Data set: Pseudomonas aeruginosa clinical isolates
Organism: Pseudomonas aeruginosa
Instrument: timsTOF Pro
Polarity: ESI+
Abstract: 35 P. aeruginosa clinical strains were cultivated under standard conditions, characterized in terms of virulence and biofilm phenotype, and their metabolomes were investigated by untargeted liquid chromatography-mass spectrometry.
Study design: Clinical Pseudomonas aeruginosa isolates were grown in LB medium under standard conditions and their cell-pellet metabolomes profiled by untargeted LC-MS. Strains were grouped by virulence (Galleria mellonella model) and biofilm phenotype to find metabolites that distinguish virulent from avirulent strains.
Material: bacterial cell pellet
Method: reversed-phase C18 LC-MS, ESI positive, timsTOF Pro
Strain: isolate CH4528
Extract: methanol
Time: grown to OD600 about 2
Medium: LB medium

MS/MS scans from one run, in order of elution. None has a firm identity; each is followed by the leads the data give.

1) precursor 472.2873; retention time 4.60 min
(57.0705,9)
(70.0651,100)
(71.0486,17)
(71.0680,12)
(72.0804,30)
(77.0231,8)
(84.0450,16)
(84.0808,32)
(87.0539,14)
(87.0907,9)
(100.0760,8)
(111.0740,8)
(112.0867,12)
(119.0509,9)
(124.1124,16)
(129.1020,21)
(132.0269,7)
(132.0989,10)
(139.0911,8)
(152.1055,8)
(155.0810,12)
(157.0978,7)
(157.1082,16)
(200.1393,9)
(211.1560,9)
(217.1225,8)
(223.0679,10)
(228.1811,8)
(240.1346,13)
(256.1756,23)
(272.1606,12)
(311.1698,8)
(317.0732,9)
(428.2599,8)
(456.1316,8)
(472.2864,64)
Small ions: 157.1082 C6H13N4O+, 157.0978 C7H13N2O2+, 124.1124 C8H14N+, 112.0867 C5H10N3+, 100.0760 C5H10NO+, 84.0808 C5H10N+, 84.0450 C4H6NO+, 77.0231 C2H5O3+, 72.0804 C4H10N+, 70.0651 C4H8N+, 57.0705 C4H9+. No confident formula. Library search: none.

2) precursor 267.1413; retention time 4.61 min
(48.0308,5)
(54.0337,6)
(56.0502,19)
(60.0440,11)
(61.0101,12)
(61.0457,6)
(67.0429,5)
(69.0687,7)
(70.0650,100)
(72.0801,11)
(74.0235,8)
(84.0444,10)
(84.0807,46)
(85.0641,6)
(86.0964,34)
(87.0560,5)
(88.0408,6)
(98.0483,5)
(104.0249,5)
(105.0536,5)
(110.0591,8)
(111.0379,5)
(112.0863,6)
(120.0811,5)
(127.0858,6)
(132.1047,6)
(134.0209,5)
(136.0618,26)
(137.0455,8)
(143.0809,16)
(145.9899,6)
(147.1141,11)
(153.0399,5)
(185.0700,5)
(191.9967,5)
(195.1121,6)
Small ions: 86.0964 C5H12N+, 84.0807 C5H10N+, 84.0444 C4H6NO+, 74.0235 C2H4NO2+, 70.0650 C4H8N+, 60.0440 C2H6NO+, 54.0337 C3H4N+. No confident formula. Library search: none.

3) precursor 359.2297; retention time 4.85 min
(55.0525,4)
(68.0498,3)
(69.0694,15) "C5H9+"
(70.0281,8) "C3H4NO+"
(70.0645,5) "C4H8N+"
(72.0813,32) "C4H10N+"
(83.0625,4)
(84.0444,24) "C4H6NO+"
(84.0815,7) "C5H10N+"
(85.0293,3)
(86.0965,100) "C5H12N+"
(87.1001,11)
(94.0632,3)
(95.0616,3)
(101.0707,12) "C4H9N2O+"
(101.1082,5) "C5H13N2+"
(129.1017,3)
(130.0499,44) "C5H8NO3+"
(147.0768,87) "C5H11N2O3+"
(148.0737,3)
(155.0400,3)
(155.0812,7) "C7H11N2O2+"
(159.0783,3)
(185.1661,30)
(186.1682,4)
(189.1208,3)
(203.1069,3)
(213.1591,8) "C11H21N2O2+ (loss of C5H10N2O3)"
(215.1370,4)
(221.0385,3)
(226.1152,3)
(226.1562,3)
(229.1207,5)
(246.1445,10) "C10H20N3O4+ (loss of C6H11NO)"
(247.1495,3)
(270.1523,3)
C16H31N4O5+; most likely C16H30N4O5 as [M+H]+. No structure assigned. Likely class: Polypeptides. Confidence 0.96.
Possible structures for C16H30N4O5 [M+H]+ (probability): Val-Leu-Gln, CC(C)CC(NC(=O)C(N)C(C)C)C(=O)NC(CCC(N)=O)C(=O)O 0.21 | Val-Ile-Gln, CCC(C)C(NC(=O)C(N)C(C)C)C(=O)NC(CCC(N)=O)C(=O)O 0.12 | none of these 0.67
